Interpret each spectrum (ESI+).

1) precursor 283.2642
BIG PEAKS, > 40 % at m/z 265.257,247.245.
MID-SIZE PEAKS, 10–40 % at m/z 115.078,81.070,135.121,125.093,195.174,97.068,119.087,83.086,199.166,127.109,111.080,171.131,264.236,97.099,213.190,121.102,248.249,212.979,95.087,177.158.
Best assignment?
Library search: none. Formula: undetermined. Neutral losses: 2 H2O to 247.245. Eluted at 24 s.

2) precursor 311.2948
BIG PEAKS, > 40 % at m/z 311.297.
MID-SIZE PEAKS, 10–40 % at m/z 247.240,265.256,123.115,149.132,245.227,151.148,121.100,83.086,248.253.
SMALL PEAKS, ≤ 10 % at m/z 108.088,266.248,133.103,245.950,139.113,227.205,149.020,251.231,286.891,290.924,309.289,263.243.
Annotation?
C20H39O2+; most likely C20H38O2 as [M+H]+. No structure assigned. Eluted at 32 s.

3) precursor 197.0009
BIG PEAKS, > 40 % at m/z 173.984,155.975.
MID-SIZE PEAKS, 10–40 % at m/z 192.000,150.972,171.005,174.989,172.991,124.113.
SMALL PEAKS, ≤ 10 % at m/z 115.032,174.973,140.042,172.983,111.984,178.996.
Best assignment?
Likely inorganic or metal-containing ion. Eluted at 33 s.

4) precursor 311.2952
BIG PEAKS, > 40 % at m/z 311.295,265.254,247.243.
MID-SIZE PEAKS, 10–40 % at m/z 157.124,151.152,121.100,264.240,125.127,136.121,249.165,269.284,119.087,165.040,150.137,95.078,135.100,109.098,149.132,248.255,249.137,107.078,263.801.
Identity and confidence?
Tentatively the lipid FA 18:1 ethyl ester (C20H38O2, [M+H]+). Eluted at 31 s.

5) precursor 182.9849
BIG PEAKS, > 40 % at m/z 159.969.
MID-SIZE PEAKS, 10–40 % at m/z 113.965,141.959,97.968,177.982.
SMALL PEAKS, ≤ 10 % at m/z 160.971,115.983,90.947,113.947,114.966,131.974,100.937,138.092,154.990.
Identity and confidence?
Likely inorganic or metal-containing ion. Eluted at 22 s.

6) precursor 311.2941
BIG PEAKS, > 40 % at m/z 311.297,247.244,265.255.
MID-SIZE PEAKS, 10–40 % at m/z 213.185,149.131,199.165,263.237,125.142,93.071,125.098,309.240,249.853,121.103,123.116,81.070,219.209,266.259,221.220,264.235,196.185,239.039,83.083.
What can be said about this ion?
C20H39O2+; most likely C20H38O2 as [M+H]+. No structure assigned. Eluted at 24 s.

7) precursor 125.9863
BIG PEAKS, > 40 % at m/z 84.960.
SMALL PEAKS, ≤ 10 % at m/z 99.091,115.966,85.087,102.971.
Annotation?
Ion formula probably C3H6Cl2N+. This scan alone may not settle the call. Eluted at 24 s.
Annotated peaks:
  84.960 = CH3Cl2+ loss of C2H3N

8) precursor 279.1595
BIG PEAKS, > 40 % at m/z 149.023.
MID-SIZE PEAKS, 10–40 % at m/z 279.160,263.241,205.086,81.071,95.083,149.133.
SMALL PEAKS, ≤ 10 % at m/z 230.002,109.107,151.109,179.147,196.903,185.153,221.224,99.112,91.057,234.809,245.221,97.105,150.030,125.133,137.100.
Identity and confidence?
[M+H]+ of C16H22O4; a weak lead is Dibutyl phthalate, CCCCOC(=O)c1ccccc1C(=O)OCCCC or something close to it. Eluted at 30 s.
Ranked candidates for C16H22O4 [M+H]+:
  Dibutyl phthalate, CCCCOC(=O)c1ccccc1C(=O)OCCCC, p=0.32
  Butyl isobutyl phthalate, CCCCOC(=O)c1ccccc1C(=O)OCC(C)C, p=0.09
  other, p=0.59
Annotated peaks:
  81.071 = C6H9+
  125.133 = C9H17+
  149.023 = C8H5O3+
  149.133 = C11H17+
  205.086 = C12H13O3+ loss of C4H10O
  279.160 = C16H23O4+ precursor

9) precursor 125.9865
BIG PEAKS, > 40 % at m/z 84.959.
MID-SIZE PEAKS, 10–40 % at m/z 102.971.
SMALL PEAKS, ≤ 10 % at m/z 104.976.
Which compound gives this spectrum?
Ion formula probably C3H6Cl2N+. This scan alone may not settle the call. Eluted at 27 s.
Annotated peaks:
  84.959 = CH3Cl2+ loss of C2H3N

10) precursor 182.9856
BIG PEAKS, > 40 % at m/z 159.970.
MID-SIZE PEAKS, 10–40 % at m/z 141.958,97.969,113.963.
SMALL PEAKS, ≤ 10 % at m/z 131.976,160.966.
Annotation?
Likely inorganic or metal-containing ion. Eluted at 29 s.

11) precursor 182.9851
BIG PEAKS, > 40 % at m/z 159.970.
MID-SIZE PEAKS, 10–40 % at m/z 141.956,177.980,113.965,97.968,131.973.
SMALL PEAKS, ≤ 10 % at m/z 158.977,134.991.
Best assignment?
Likely inorganic or metal-containing ion. Eluted at 34 s.

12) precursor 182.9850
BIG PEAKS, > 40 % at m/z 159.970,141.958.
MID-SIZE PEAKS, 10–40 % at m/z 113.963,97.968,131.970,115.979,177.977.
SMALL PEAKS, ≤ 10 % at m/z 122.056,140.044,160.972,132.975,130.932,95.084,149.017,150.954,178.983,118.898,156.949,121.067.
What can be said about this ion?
Likely inorganic or metal-containing ion. Eluted at 23 s.

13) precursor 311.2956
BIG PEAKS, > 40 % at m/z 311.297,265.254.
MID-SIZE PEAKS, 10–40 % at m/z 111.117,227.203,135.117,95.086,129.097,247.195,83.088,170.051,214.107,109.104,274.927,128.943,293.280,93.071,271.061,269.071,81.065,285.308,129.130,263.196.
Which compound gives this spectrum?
Tentatively the lipid FA 18:1 ethyl ester (C20H38O2, [M+H]+). Eluted at 29 s.

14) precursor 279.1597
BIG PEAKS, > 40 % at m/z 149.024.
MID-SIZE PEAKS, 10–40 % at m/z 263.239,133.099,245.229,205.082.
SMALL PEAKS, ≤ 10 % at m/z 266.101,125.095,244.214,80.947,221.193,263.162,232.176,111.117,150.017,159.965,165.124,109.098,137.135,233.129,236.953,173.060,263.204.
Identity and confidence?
[M+H]+ of C16H22O4; a weak lead is Dibutyl phthalate, CCCCOC(=O)c1ccccc1C(=O)OCCCC or something close to it. Eluted at 33 s.
Ranked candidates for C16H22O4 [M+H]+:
  Dibutyl phthalate, CCCCOC(=O)c1ccccc1C(=O)OCCCC, p=0.24
  Butyl isobutyl phthalate, CCCCOC(=O)c1ccccc1C(=O)OCC(C)C, p=0.07
  other, p=0.69
Annotated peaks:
  111.117 = C8H15+
  125.095 = C8H13O+
  149.024 = C8H5O3+

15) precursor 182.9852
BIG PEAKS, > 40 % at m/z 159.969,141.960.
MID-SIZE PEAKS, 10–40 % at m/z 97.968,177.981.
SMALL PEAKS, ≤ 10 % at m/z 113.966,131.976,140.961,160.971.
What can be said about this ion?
Likely inorganic or metal-containing ion. Eluted at 26 s.

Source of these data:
Acquired on: maXis
Run details: run type: blank; method: reverse phase C18, ESI positive, maXis Impact HD
Dataset: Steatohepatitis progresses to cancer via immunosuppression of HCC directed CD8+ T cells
